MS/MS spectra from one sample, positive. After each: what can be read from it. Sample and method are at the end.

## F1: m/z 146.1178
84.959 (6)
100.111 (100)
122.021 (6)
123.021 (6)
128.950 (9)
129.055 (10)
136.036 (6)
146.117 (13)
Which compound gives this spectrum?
Composition C7H16NO2+; not identified further. Likely class: Carboxylic acids and derivatives. This scan alone may not settle the call. Retention time: 0.8 min.
Fragment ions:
  100.111: C6H14N+
  146.117: precursor

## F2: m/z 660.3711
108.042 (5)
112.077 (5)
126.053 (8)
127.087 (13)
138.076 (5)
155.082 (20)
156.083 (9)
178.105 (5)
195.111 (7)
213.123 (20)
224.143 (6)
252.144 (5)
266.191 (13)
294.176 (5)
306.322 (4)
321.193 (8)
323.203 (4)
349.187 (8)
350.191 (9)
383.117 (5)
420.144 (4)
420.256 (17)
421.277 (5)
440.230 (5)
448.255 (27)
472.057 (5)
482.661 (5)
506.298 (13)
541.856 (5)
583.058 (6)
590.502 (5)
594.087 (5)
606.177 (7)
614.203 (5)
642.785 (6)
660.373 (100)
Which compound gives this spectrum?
Ion C32H50N7O8+, likely [M+H]+ of C32H49N7O8; structure open. This scan alone may not settle the call. Retention time: 2.2 min.
Ranked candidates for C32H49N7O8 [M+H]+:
  CC(C)C(NC(=O)C1CCCN1C(=O)C1CCCN1C(=O)C1CCCN1C(=O)CN)C(=O)N1CCCC1C(=O)N1CCCC1C(=O)O (in silico) (0.12)
  something else (0.88)
Fragment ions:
  126.053: C4H6N4O+•
  127.087: C6H11N2O+
  138.076: C4H12NO4+
  155.082: C7H11N2O2+
  195.111: C8H13N5O+•
  213.123: C10H17N2O3+
  224.143: C16H18N+
  266.191: C19H24N+
  294.176: C10H24N5O5+
  323.203: C11H27N6O5+
  349.187: C17H25N4O4+
  448.255: C22H34N5O5+
  660.373: precursor

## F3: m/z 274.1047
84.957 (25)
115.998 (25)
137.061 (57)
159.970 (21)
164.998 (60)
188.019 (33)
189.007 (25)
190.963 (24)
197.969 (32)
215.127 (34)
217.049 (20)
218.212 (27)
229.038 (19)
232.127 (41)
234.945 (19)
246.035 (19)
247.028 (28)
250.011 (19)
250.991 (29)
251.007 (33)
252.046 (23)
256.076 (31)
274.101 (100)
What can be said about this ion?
Composition C13H17NNaO4+; not identified further. Another ion of the same compound would help confirm this. Retention time: 2.7 min.

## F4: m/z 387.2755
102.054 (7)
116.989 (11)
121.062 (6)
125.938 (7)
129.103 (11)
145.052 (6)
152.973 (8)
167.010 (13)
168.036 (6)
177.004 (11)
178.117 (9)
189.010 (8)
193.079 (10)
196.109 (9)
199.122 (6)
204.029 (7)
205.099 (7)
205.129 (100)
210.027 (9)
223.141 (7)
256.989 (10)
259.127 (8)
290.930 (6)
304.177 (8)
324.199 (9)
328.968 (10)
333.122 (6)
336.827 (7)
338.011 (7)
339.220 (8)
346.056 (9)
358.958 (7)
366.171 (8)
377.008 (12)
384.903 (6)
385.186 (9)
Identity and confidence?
Best ion formula, uncertain: C20H36N4NaO2+. This scan alone may not settle the call. Some main peaks are unassigned, so the spectrum may be mixed. Retention time: 3.0 min.

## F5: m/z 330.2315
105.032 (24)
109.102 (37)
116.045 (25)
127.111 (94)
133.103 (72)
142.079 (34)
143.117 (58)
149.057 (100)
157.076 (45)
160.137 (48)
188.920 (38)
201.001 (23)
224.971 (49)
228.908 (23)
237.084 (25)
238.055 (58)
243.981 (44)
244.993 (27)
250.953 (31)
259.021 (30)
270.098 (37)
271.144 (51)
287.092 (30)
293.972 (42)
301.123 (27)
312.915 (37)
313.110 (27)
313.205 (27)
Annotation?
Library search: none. No confident formula. Neutral losses: NH3 to 313.205. Retention time: 3.3 min.

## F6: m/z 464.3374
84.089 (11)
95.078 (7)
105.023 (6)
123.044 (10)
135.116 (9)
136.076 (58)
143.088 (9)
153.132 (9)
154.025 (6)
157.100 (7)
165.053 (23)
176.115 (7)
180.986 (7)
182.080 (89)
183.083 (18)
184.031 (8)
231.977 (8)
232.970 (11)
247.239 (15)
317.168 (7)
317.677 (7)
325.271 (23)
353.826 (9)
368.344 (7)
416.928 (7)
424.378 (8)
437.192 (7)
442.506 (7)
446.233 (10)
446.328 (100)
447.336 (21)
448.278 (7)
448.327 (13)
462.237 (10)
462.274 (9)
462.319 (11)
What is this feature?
Ion C27H46NO5+, likely [M+H]+ of C27H45NO5; structure open. Retention time: 5.9 min.

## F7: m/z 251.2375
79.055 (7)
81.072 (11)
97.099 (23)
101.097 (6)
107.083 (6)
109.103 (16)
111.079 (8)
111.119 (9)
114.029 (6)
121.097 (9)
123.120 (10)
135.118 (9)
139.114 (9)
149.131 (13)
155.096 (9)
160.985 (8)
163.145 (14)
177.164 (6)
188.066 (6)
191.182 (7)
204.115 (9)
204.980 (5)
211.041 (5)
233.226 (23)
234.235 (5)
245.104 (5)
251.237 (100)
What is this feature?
Composition C17H31O+; not identified further. Retention time: 6.0 min.

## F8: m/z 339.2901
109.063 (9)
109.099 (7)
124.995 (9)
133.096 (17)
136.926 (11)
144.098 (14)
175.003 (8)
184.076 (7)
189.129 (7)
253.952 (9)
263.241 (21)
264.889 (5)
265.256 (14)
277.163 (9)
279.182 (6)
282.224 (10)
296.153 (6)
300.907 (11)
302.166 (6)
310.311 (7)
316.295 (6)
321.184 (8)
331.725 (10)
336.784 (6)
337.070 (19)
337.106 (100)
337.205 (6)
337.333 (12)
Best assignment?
Best ion formula, uncertain: C21H39O3+. This scan alone may not settle the call. Some main peaks are unassigned, so the spectrum may be mixed. Retention time: 6.2 min.

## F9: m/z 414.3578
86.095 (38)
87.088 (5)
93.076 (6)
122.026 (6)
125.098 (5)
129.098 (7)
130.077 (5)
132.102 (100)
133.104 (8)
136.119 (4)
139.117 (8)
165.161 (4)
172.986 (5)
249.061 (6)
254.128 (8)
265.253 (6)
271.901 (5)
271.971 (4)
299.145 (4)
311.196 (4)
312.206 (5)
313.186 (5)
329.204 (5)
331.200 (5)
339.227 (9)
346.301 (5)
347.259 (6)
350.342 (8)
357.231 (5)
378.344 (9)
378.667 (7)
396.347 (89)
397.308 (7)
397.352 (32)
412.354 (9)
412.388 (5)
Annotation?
Composition C24H48NO4+; not identified further. This scan alone may not settle the call. Retention time: 6.4 min.
Fragment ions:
  86.095: C5H12N+
  132.102: C6H14NO2+
  265.253: C18H33O+
  350.342: C23H44NO+
  396.347: C24H46NO3+

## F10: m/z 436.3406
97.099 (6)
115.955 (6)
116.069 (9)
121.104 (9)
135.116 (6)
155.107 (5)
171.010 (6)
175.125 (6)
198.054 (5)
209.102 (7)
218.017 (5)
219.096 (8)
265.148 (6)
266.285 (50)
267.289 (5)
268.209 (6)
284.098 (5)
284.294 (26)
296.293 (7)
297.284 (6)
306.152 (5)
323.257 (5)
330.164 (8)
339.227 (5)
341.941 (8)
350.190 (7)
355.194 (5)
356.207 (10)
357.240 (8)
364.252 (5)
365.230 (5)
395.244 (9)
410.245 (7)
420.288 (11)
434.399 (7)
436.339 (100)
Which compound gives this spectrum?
Best ion formula, uncertain: C26H46NO4+. This scan alone may not settle the call. Retention time: 6.4 min.

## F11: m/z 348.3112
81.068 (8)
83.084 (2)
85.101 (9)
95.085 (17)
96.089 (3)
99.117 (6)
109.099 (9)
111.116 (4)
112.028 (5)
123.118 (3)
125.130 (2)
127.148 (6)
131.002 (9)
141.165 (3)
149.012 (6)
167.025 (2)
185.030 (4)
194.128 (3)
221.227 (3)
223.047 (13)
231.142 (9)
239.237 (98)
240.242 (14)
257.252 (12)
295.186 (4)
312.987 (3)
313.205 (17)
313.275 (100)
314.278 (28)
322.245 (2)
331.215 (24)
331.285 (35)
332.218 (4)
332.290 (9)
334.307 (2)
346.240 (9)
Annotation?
Composition C19H42NO4+; not identified further. This scan alone may not settle the call. Retention time: 7.0 min.

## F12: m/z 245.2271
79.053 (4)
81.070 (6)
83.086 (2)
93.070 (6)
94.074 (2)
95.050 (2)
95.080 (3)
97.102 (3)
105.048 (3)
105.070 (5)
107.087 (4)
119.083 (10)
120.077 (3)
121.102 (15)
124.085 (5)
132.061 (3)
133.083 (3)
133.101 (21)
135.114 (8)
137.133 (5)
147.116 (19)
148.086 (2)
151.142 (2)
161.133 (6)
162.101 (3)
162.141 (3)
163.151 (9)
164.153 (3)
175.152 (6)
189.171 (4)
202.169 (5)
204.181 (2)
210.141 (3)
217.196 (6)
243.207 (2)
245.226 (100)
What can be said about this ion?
Best ion formula, uncertain: C18H29+. Retention time: 7.1 min.
Fragment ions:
  81.070: C6H9+
  83.086: C6H11+
  93.070: C7H9+
  97.102: C7H13+
  105.070: C8H9+
  121.102: C9H13+
  133.101: C10H13+
  137.133: C10H17+
  147.116: C11H15+
  161.133: C12H17+
  162.141: C12H18+•
  217.196: C16H25+
  245.226: precursor

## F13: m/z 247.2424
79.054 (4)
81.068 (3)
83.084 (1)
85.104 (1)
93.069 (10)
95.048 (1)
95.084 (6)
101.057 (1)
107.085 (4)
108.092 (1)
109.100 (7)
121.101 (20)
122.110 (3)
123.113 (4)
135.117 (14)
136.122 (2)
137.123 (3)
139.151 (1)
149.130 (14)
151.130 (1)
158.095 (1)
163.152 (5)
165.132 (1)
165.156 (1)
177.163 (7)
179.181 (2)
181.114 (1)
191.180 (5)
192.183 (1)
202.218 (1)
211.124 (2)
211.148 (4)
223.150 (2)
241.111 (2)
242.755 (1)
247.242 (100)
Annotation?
Best ion formula, uncertain: C18H31+. This scan alone may not settle the call. Retention time: 7.5 min.
Fragment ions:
  79.054: C6H7+
  83.084: C6H11+
  93.069: C7H9+
  107.085: C8H11+
  109.100: C8H13+
  121.101: C9H13+
  135.117: C10H15+
  177.163: C13H21+
  247.242: precursor

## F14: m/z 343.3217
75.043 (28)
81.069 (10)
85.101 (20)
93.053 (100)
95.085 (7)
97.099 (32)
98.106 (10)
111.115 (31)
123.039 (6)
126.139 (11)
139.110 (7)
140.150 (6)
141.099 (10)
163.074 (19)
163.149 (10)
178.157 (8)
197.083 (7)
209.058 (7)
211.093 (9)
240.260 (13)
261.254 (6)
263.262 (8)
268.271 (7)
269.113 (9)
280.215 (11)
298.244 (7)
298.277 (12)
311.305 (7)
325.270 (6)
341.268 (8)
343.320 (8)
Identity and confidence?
Best ion formula, uncertain: C21H43O3+. Some main peaks are unassigned, so the spectrum may be mixed. Retention time: 7.5 min.

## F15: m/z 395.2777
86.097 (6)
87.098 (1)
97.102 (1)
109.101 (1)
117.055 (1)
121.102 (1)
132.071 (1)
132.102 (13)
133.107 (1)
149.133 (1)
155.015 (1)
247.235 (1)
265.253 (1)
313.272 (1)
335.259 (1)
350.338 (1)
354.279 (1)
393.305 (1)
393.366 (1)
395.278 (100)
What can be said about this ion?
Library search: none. No confident formula. Low-mass fragments fit 149.133 C11H17+, 132.102 C6H14NO2+, 97.102 C7H13+, 86.097 C5H12N+. Retention time: 7.6 min.

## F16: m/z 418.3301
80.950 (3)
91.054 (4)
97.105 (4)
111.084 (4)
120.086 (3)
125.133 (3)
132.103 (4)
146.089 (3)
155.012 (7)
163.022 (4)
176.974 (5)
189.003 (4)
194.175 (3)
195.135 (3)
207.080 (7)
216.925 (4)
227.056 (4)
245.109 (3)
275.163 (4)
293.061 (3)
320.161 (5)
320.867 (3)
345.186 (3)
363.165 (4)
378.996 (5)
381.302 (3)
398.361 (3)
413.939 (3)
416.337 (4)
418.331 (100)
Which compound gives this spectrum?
Best ion formula, uncertain: C26H44NO3+. This scan alone may not settle the call. Retention time: 7.6 min.

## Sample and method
Organism: Homo sapiens
MS platform: impact
Method: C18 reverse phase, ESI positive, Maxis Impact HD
Time: day 0
Material: feces
Extract: ethanol-water (9:1)
Clinical group: healthy
Dataset: Malawi Legume Study
Accession: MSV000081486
